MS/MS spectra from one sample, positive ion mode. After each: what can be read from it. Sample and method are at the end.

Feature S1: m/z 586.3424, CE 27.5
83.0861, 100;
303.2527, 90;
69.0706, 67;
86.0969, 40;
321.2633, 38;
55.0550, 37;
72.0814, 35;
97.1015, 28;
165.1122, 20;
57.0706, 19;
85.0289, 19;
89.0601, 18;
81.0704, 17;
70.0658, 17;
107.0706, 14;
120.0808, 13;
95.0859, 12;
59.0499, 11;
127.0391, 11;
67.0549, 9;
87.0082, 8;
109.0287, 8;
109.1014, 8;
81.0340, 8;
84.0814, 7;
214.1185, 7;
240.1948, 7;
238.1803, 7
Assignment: Candidate ion formulas, none certain: C26H52NO13+, score 0.64. If C26H52NO13+: assigned ions: 321.2633 C17H37O5+, 303.2527 C17H35O4+, 238.1803 C14H24NO2+, 165.1122 C7H17O4+, 127.0391 C6H7O3+, 109.1014 C8H13+, 109.0287 C6H5O2+, 107.0706 C4H11O3+, 97.1015 C7H13+, 95.0859 C7H11+, 89.0601 C4H9O2+, 87.0082 C3H3O3+, 85.0289 C4H5O2+, 83.0861 C6H11+, 81.0704 C6H9+, 81.0340 C5H5O+, 69.0706 C5H9+, 67.0549 C5H7+, 59.0499 C3H7O+, 57.0706 C4H9+, 55.0550 C4H7+.

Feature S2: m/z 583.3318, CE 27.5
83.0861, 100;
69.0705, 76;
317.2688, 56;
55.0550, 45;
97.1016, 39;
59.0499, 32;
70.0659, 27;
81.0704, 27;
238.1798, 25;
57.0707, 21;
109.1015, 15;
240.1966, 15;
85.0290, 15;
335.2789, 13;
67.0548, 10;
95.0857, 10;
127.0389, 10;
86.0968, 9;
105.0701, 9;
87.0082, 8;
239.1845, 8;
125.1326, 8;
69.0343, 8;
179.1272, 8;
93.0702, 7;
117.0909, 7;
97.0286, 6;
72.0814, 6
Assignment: Fragments with one fitting formula: 125.1326 C9H17+, 109.1015 C8H13+, 105.0701 C8H9+, 97.1016 C7H13+, 97.0286 C5H5O2+, 95.0857 C7H11+, 93.0702 C7H9+, 87.0082 C3H3O3+, 86.0968 C5H12N+, 85.0290 C4H5O2+, 83.0861 C6H11+, 81.0704 C6H9+, 72.0814 C4H10N+, 70.0659 C4H8N+, 69.0705 C5H9+, 69.0343 C4H5O+, 67.0548 C5H7+, 59.0499 C3H7O+, 57.0707 C4H9+, 55.0550 C4H7+. Commonly read as 70.0659 (proline immonium), though other structures fit.

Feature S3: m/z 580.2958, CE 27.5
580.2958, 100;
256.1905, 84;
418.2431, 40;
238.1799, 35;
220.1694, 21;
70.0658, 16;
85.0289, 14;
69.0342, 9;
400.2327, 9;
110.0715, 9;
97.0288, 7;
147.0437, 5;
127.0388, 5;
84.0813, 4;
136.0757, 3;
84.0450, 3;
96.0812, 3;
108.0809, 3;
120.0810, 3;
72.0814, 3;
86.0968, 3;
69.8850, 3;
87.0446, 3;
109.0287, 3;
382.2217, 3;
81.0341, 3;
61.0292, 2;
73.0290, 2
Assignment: C26H46NO13+; most likely C26H45NO13 as [M+H]+. No structure assigned.
Peak assignments: 69.0342: C4H5O+ | 70.0658: C4H8N+ | 84.0813: C5H10N+ | 85.0289: C4H5O2+ | 97.0288: C5H5O2+ | 127.0388: C6H7O3+ | 136.0757: C8H10NO+ | 147.0437: C9H7O2+ | 220.1694: C14H22NO+ | 238.1799: C14H24NO2+ | 256.1905: C14H26NO3+ | 400.2327: C20H34NO7+ | 418.2431: C20H36NO8+ | 580.2958: C26H46NO13+ (precursor)

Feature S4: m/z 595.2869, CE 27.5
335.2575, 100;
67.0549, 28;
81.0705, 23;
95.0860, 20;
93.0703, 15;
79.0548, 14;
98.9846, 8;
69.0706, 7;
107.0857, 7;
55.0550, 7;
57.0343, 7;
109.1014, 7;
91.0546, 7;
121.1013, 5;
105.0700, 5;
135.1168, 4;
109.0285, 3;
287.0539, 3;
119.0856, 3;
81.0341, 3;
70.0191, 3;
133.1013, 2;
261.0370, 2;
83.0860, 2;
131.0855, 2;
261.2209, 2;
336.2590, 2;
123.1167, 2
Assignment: A weak lead: LPI 18:3, C27H47O12P, [M+H]+.
Peak assignments: 55.0550: C4H7+ | 57.0343: C3H5O+ | 67.0549: C5H7+ | 69.0706: C5H9+ | 79.0548: C6H7+ | 81.0705: C6H9+ | 91.0546: C7H7+ | 93.0703: C7H9+ | 95.0860: C7H11+ | 98.9846: H4O4P+ | 105.0700: C8H9+ | 107.0857: C8H11+ | 109.1014: C8H13+ | 121.1013: C9H13+ | 335.2575: C21H35O3+

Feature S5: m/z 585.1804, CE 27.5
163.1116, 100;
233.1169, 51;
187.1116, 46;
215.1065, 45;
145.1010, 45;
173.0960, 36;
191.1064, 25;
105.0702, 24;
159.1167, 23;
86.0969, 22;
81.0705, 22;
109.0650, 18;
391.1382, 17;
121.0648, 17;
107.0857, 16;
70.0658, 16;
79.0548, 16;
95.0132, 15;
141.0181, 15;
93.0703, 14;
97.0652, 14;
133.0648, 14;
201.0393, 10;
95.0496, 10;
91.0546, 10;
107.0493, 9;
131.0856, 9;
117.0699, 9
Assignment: Fragments with one fitting formula: 159.1167 C12H15+, 145.1010 C11H13+, 131.0856 C10H11+, 117.0699 C9H9+, 109.0650 C7H9O+, 107.0857 C8H11+, 107.0493 C7H7O+, 105.0702 C8H9+, 97.0652 C6H9O+, 95.0496 C6H7O+, 95.0132 C5H3O2+, 93.0703 C7H9+, 91.0546 C7H7+, 86.0969 C5H12N+, 81.0705 C6H9+, 79.0548 C6H7+, 70.0658 C4H8N+. Commonly read as 86.0969 (leucine or isoleucine immonium), 70.0658 (proline immonium), though other structures fit.

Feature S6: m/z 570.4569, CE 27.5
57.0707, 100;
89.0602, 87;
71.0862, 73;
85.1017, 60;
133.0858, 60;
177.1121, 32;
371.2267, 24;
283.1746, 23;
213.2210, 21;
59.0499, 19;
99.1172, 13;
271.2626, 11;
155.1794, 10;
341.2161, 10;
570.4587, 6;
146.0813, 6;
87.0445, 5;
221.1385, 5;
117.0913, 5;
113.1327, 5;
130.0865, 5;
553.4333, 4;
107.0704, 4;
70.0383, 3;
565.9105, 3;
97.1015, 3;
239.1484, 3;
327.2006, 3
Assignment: [M+NH4]+ of C29H60O9; a weak lead is CCCCCCCCCCCCCOCCOCCOCCOCCOCCOCCOCCOCCO or something close to it. Class: Organooxygen compounds.
Possible structures for C29H60O9 [M+NH4]+ (probability): CCCCCCCCCCCCCOCCOCCOCCOCCOCCOCCOCCOCCO, p=0.41 | CC(C)CCCCCCCCCCOCCOCCOCCOCCOCCOCCOCCOCCO, p=0.10 | none of these, p=0.49
Peak assignments: 57.0707: C4H9+ | 59.0499: C3H7O+ | 71.0862: C5H11+ | 85.1017: C6H13+ | 87.0445: C4H7O2+ | 89.0602: C4H9O2+ | 99.1172: C7H15+ | 113.1327: C8H17+ | 117.0913: C6H13O2+ | 133.0858: C6H13O3+ | 155.1794: C11H23+ | 177.1121: C8H17O4+ | 213.2210: C14H29O+ | 221.1385: C10H21O5+ | 271.2626: C17H35O2+ | 283.1746: C12H27O7+ | 341.2161: C15H33O8+ | 371.2267: C16H35O9+ | 553.4333: C29H61O9+ (loss of NH3) | 570.4587: C29H64NO9+ (precursor)

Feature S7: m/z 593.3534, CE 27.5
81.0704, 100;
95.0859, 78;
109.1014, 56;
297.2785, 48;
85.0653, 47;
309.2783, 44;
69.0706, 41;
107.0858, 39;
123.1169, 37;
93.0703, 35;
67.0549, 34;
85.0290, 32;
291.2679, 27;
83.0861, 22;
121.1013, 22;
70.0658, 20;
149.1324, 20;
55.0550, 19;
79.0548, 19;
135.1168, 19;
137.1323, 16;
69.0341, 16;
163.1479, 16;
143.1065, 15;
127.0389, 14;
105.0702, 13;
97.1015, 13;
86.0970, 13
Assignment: Fragments with one fitting formula: 163.1479 C12H19+, 149.1324 C11H17+, 137.1323 C10H17+, 135.1168 C10H15+, 123.1169 C9H15+, 121.1013 C9H13+, 109.1014 C8H13+, 107.0858 C8H11+, 105.0702 C8H9+, 97.1015 C7H13+, 95.0859 C7H11+, 93.0703 C7H9+, 86.0970 C5H12N+, 85.0653 C5H9O+, 85.0290 C4H5O2+, 83.0861 C6H11+, 81.0704 C6H9+, 79.0548 C6H7+, 70.0658 C4H8N+, 69.0706 C5H9+, 69.0341 C4H5O+, 67.0549 C5H7+, 55.0550 C4H7+. Commonly read as 70.0658 (proline immonium), though other structures fit.

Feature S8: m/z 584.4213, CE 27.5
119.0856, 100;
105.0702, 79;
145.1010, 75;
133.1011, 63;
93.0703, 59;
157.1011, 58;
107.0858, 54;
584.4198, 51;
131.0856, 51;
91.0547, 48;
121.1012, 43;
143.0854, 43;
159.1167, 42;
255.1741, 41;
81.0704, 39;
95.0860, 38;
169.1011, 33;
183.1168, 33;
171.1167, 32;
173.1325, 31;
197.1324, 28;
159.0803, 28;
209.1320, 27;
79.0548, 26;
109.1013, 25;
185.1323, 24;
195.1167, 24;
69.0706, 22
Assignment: Fragments with one fitting formula: 173.1325 C13H17+, 171.1167 C13H15+, 169.1011 C13H13+, 159.1167 C12H15+, 157.1011 C12H13+, 145.1010 C11H13+, 143.0854 C11H11+, 133.1011 C10H13+, 131.0856 C10H11+, 121.1012 C9H13+, 119.0856 C9H11+, 109.1013 C8H13+, 107.0858 C8H11+, 105.0702 C8H9+, 95.0860 C7H11+, 93.0703 C7H9+, 91.0547 C7H7+, 81.0704 C6H9+, 79.0548 C6H7+, 69.0706 C5H9+. Commonly read as 91.0547 (benzyl or tropylium), though other structures fit. Candidate ion formulas, none certain: C36H59NO3P+, score 0.09.

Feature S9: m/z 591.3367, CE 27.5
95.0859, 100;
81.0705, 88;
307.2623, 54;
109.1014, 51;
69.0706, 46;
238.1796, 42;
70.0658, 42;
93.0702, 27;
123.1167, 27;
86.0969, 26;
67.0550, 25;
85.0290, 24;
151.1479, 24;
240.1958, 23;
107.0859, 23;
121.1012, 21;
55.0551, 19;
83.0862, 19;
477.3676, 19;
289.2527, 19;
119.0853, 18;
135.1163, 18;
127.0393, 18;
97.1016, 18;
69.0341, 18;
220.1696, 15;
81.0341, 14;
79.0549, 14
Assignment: Fragments with one fitting formula: 151.1479 C11H19+, 135.1163 C10H15+, 127.0393 C6H7O3+, 123.1167 C9H15+, 121.1012 C9H13+, 119.0853 C9H11+, 109.1014 C8H13+, 107.0859 C8H11+, 97.1016 C7H13+, 95.0859 C7H11+, 93.0702 C7H9+, 86.0969 C5H12N+, 85.0290 C4H5O2+, 83.0862 C6H11+, 81.0705 C6H9+, 81.0341 C5H5O+, 79.0549 C6H7+, 70.0658 C4H8N+, 69.0706 C5H9+, 69.0341 C4H5O+, 67.0550 C5H7+, 55.0551 C4H7+. Commonly read as 86.0969 (leucine or isoleucine immonium), 70.0658 (proline immonium), though other structures fit.

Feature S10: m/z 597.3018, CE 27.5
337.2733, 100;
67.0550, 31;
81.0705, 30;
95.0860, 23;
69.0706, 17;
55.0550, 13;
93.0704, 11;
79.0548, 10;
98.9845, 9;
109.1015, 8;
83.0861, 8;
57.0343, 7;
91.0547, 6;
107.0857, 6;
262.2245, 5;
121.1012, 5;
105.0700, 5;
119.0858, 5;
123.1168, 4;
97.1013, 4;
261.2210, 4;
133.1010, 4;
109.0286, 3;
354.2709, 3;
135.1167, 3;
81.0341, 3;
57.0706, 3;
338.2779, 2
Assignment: A weak lead: LPI 18:2, C27H49O12P, [M+H]+.
Peak assignments: 55.0550: C4H7+ | 57.0343: C3H5O+ | 67.0550: C5H7+ | 69.0706: C5H9+ | 79.0548: C6H7+ | 81.0705: C6H9+ | 83.0861: C6H11+ | 91.0547: C7H7+ | 93.0704: C7H9+ | 95.0860: C7H11+ | 98.9845: H4O4P+ | 105.0700: C8H9+ | 107.0857: C8H11+ | 109.1015: C8H13+ | 119.0858: C9H11+ | 121.1012: C9H13+ | 123.1168: C9H15+ | 337.2733: C21H37O3+

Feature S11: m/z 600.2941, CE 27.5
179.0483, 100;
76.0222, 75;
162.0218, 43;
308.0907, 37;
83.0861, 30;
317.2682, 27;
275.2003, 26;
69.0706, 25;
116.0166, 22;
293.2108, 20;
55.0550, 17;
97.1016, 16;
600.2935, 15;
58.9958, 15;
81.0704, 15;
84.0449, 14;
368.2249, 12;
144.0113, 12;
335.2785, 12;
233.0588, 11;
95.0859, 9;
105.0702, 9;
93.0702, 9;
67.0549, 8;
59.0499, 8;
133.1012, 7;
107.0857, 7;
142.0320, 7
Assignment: Ion formula probably C28H46N3O9S+.
Peak assignments: 55.0550: C4H7+ | 58.9958: C2H3S+ | 59.0499: C3H7O+ | 67.0549: C5H7+ | 69.0706: C5H9+ | 76.0222: C2H6NS+ | 81.0704: C6H9+ | 83.0861: C6H11+ | 84.0449: C4H6NO+ | 93.0702: C7H9+ | 95.0859: C7H11+ | 97.1016: C7H13+ | 105.0702: C8H9+ | 107.0857: C8H11+ | 116.0166: C4H6NOS+ | 133.1012: C10H13+ | 142.0320: C6H8NOS+ | 144.0113: C5H6NO2S+ | 162.0218: C5H8NO3S+ | 179.0483: C5H11N2O3S+ | 233.0588: C8H13N2O4S+ | 275.2003: C18H27O2+ | 293.2108: C18H29O3+ | 317.2682: C18H37O4+ | 368.2249: C20H34NO3S+ | 600.2935: C28H46N3O9S+ (precursor)

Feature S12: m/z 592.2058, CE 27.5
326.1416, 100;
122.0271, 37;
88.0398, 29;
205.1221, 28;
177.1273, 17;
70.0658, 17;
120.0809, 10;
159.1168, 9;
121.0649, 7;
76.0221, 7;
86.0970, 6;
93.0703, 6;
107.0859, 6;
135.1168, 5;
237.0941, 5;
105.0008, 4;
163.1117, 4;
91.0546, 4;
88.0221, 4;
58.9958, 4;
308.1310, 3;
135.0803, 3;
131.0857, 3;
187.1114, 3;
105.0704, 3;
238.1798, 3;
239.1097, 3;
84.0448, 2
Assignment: Fragments with one fitting formula: 159.1168 C12H15+, 135.1168 C10H15+, 120.0809 C8H10N+, 107.0859 C8H11+, 93.0703 C7H9+, 88.0398 C3H6NO2+, 86.0970 C5H12N+, 70.0658 C4H8N+. Commonly read as 70.0658 (proline immonium), though other structures fit. Candidate ion formulas, none certain: C25H38NO13S+, score 0.11.

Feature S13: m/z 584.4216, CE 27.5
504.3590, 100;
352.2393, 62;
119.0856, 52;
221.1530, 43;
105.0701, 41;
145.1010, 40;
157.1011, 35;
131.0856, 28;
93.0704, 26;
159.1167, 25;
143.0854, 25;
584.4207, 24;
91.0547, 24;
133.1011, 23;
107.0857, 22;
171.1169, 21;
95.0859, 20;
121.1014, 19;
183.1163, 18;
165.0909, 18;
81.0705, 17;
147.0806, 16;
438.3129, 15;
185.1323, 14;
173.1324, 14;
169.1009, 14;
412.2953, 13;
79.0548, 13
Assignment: Fragments with one fitting formula: 173.1324 C13H17+, 171.1169 C13H15+, 169.1009 C13H13+, 159.1167 C12H15+, 157.1011 C12H13+, 145.1010 C11H13+, 143.0854 C11H11+, 133.1011 C10H13+, 131.0856 C10H11+, 121.1014 C9H13+, 119.0856 C9H11+, 107.0857 C8H11+, 105.0701 C8H9+, 95.0859 C7H11+, 93.0704 C7H9+, 91.0547 C7H7+, 81.0705 C6H9+, 79.0548 C6H7+. Commonly read as 91.0547 (benzyl or tropylium), though other structures fit. Candidate ion formulas, none certain: C36H59NO3P+, score 0.10.

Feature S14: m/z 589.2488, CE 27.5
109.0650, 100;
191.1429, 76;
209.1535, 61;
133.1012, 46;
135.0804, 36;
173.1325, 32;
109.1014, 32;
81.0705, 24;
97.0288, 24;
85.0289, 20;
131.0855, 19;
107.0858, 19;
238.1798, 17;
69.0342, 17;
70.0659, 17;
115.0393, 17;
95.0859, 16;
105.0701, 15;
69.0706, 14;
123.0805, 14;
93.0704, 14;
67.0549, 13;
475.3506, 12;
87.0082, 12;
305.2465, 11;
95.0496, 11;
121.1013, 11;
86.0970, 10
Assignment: Fragments with one fitting formula: 173.1325 C13H17+, 133.1012 C10H13+, 131.0855 C10H11+, 121.1013 C9H13+, 115.0393 C5H7O3+, 109.1014 C8H13+, 109.0650 C7H9O+, 107.0858 C8H11+, 105.0701 C8H9+, 97.0288 C5H5O2+, 95.0859 C7H11+, 95.0496 C6H7O+, 93.0704 C7H9+, 87.0082 C3H3O3+, 86.0970 C5H12N+, 85.0289 C4H5O2+, 81.0705 C6H9+, 70.0659 C4H8N+, 69.0706 C5H9+, 69.0342 C4H5O+, 67.0549 C5H7+. Commonly read as 70.0659 (proline immonium), though other structures fit.

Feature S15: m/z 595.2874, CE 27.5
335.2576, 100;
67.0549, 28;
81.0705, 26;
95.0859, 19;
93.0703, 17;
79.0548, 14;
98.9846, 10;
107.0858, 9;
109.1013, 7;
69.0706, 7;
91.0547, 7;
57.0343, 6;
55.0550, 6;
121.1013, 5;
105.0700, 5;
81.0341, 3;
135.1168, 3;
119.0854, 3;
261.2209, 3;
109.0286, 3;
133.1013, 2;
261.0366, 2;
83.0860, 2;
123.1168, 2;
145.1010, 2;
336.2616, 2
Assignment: A weak lead: LPI 18:3, C27H47O12P, [M+H]+.
Peak assignments: 55.0550: C4H7+ | 57.0343: C3H5O+ | 67.0549: C5H7+ | 69.0706: C5H9+ | 79.0548: C6H7+ | 81.0705: C6H9+ | 91.0547: C7H7+ | 93.0703: C7H9+ | 95.0859: C7H11+ | 98.9846: H4O4P+ | 105.0700: C8H9+ | 107.0858: C8H11+ | 109.1013: C8H13+ | 121.1013: C9H13+ | 335.2576: C21H35O3+

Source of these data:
Species named by the depositors: Carica papaya
Instrument: Q Exactive
Study: Reference metabolome of Carica papaya, several tissues, redundant spectra removed
